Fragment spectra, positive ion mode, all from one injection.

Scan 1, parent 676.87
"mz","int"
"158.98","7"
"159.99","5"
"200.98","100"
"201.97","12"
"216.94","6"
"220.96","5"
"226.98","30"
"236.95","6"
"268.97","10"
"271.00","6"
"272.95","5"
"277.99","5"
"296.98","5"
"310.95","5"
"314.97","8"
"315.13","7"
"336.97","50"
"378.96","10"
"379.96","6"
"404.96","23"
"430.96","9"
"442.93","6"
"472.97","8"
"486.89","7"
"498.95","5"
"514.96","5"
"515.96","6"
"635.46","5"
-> Reads as inorganic or metal-containing ion. This scan alone may not settle the call. tR 790 s.

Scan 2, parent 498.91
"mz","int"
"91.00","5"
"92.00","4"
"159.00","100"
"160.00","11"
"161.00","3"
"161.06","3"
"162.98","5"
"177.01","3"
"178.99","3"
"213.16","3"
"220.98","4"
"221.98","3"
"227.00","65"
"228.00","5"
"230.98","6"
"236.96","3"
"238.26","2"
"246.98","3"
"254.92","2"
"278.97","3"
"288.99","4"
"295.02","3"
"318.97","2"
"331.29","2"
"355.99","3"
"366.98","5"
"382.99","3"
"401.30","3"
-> Reads as inorganic or metal-containing ion. This scan alone may not settle the call. tR 791 s.

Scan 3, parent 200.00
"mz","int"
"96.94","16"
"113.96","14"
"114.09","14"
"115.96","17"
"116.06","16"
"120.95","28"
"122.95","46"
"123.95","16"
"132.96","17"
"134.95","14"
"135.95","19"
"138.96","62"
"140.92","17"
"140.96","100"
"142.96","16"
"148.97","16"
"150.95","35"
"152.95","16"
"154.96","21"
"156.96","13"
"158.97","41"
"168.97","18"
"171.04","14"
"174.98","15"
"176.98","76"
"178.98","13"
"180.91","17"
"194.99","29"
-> Reads as inorganic or metal-containing ion. This scan alone may not settle the call. tR 808 s.

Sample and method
Organism or sample type: Acropora yongei
Mass spectrometer: maXis
Preparation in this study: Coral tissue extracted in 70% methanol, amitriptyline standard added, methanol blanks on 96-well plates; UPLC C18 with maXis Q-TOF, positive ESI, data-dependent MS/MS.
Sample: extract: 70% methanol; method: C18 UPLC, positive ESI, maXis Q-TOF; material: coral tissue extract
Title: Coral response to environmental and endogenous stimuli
Keywords: coral, bleaching, growth, ontogeny
Repository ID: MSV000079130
